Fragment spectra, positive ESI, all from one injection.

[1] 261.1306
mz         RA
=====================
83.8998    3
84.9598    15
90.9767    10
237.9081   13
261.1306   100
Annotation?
Reads as inorganic or metal-containing ion. Estimated probability 0.80. Retention 1.7 min.

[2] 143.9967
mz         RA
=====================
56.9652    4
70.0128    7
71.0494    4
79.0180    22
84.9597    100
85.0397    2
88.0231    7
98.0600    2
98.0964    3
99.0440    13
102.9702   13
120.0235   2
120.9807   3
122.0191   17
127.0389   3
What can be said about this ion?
Reads as inorganic or metal-containing ion. A better scan would help confirm this. Estimated probability 0.78. Retention 1.9 min.

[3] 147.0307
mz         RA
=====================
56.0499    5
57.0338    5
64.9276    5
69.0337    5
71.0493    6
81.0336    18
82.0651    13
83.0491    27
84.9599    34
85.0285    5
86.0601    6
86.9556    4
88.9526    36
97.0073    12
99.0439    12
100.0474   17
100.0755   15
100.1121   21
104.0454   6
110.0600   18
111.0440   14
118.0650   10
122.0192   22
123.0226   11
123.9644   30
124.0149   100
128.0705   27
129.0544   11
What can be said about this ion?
Fragments with one fitting formula: 86.0601 C4H8NO+, 82.0651 C5H8N+, 81.0336 C5H5O+. No confident formula. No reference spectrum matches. Retention 1.9 min.

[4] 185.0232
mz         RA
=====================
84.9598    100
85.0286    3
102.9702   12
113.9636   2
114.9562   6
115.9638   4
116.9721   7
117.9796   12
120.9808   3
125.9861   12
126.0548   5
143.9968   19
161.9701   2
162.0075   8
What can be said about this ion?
Reads as inorganic or metal-containing ion. Estimated probability 0.80. Retention 1.8 min.

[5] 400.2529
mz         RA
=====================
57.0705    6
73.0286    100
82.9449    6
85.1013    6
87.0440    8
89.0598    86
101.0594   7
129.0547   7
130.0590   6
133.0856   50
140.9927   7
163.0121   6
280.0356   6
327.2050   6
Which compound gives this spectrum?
C17H38NO9+; most likely C17H34O9 as [M+NH4]+. No structure assigned. A better scan would help confirm this. Estimated probability 0.81. Retention 1.9 min.
Chance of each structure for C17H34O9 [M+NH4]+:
- CCOC(=O)CCOCCOCCOCCOCCOCCOCCO 0.44
- not listed 0.56

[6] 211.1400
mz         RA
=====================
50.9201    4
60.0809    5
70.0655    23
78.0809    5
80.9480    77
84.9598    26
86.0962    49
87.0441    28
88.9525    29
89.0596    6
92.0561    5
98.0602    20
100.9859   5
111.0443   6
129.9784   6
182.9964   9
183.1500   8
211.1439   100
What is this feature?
Fragments with one fitting formula: 89.0596 C4H9O2+, 87.0441 C4H7O2+, 86.0962 C5H12N+. No confident formula. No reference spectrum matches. Retention 1.9 min.

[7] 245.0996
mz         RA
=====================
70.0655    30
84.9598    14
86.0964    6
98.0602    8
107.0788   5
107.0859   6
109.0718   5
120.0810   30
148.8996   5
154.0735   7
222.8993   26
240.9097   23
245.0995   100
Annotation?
Fragments with one fitting formula: 120.0810 C8H10N+, 98.0602 C5H8NO+, 70.0655 C4H8N+. No confident formula. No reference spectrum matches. Retention 1.8 min.

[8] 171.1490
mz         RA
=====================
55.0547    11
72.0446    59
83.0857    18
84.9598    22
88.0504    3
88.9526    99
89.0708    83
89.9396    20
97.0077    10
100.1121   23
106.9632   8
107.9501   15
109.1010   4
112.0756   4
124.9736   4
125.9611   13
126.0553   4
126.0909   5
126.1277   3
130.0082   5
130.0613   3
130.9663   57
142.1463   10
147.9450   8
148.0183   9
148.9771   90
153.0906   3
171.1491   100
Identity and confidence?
Fragments: 100.1121 C6H14N+, 89.0708 C3H9N2O+, 72.0446 C3H6NO+. C9H19N2O+; most likely C9H18N2O as [M+H]+. No structure assigned. Much of the strong signal is not assigned to this ion. Retention 1.9 min.

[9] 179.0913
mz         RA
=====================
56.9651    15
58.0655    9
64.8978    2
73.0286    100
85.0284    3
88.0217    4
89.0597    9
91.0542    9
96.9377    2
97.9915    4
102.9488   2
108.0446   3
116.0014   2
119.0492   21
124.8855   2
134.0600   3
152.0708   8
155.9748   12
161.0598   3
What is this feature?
Ion formula probably C7H15O5+. Estimated probability 0.63. Retention 1.8 min.
Chance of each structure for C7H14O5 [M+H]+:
- 2-[2-(2-hydroxyethoxy)ethoxy]ethyl formate, O=COCCOCCOCCO 0.40
- not listed 0.60

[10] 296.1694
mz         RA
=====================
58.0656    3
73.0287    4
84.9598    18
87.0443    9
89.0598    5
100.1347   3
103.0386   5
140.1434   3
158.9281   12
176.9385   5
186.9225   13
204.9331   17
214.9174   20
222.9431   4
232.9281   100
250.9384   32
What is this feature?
Main product ions: 103.0386 C4H7O3+, 89.0598 C4H9O2+, 87.0443 C4H7O2+. Ion formula probably C12H26NO7+. Much of the strong signal is not assigned to this ion. Retention 1.7 min.

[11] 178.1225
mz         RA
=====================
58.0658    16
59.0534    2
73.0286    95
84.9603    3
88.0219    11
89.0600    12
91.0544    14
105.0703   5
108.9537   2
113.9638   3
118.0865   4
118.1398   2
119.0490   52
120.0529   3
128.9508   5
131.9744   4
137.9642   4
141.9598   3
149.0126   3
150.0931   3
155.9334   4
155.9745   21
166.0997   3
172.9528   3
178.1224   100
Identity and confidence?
Losses from the precursor: C3H9N to 119.0490. Fragments: 119.0490 C8H7O+, 58.0658 C3H8N+. Ion formula probably C11H16NO+. Retention 1.7 min.

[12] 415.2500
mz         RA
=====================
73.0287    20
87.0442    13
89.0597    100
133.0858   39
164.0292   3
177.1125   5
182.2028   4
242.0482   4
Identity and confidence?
Fragments with one fitting formula: 89.0597 C4H9O2+, 87.0442 C4H7O2+, 73.0287 C3H5O2+. Ranked ion formulas (unconfirmed): C22H39O5S+ (score 0.22, explains 94%). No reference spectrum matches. Retention 1.7 min.

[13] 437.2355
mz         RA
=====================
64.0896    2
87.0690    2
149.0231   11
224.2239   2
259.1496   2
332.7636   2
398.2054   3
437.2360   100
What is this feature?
Ion formula C18H38NaO10+; adduct and structure open. Another ion of the same compound would help confirm this. Retention 1.9 min.

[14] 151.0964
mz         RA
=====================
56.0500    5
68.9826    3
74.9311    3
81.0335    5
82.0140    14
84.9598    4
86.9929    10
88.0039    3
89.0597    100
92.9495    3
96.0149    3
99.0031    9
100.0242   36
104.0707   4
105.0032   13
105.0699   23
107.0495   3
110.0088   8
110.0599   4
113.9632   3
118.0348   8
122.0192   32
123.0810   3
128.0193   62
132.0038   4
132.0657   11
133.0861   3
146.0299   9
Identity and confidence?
Assigned ions: 89.0597 C4H9O2+, 81.0335 C5H5O+. C6H15O4+; most likely C6H14O4 as [M+H]+. No structure assigned. Much of the strong signal is not assigned to this ion. Retention 1.7 min.

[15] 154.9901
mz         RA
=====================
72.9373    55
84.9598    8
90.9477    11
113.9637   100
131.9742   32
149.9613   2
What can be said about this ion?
Reads as inorganic or metal-containing ion. Estimated probability 0.80. Retention 1.9 min.

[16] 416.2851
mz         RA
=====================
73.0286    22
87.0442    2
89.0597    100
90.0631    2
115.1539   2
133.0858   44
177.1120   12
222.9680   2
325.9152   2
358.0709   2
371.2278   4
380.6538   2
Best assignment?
Fragment formulas: 177.1120 C8H17O4+, 133.0858 C6H13O3+, 89.0597 C4H9O2+, 73.0286 C3H5O2+. C18H42NO9+; most likely C18H38O9 as [M+NH4]+. No structure assigned. Class: Organooxygen compounds. Estimated probability 0.80. Retention 1.8 min.
Chance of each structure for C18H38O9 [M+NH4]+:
- 3,6,9,12,15,18,21,24-octaoxahexacosan-1-ol, CCOCCOCCOCCOCCOCCOCCOCCOCCO 0.41
- not listed 0.59

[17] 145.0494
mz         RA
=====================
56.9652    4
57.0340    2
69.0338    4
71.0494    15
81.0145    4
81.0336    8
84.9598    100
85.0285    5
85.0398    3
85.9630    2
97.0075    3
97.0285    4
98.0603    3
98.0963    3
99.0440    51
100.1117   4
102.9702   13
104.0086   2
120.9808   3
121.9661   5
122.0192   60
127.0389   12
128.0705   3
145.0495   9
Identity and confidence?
Losses from the precursor: H2O to 127.0389, CH2O2 to 99.0440, C2H2O3 to 71.0494. Assigned ions: 127.0389 C6H7O3+, 99.0440 C5H7O2+, 85.0285 C4H5O2+, 81.0336 C5H5O+, 71.0494 C4H7O+, 69.0338 C4H5O+. Ion formula probably C6H9O4+. Much of the strong signal is not assigned to this ion. Retention 1.8 min.

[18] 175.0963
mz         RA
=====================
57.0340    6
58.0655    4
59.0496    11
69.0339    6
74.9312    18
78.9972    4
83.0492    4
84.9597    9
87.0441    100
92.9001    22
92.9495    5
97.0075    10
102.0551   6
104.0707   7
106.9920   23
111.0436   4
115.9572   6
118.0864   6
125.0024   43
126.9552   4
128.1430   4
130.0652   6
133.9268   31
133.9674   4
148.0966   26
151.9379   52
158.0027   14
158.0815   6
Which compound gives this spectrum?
Assigned ions: 87.0441 C4H7O2+, 59.0496 C3H7O+. C8H15O4+; most likely C8H14O4 as [M+H]+. No structure assigned. Much of the strong signal is not assigned to this ion. Retention 1.8 min.

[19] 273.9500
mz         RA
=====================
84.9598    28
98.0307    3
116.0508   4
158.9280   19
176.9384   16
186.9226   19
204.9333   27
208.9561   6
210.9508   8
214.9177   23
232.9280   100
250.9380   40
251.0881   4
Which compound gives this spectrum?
Reads as inorganic or metal-containing ion. Estimated probability 0.80. Retention 1.7 min.

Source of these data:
Acquired on: Q Exactive
Method: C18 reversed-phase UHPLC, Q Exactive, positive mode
Run type: blank
Dataset: EMP 500 Metabolomics
Tags: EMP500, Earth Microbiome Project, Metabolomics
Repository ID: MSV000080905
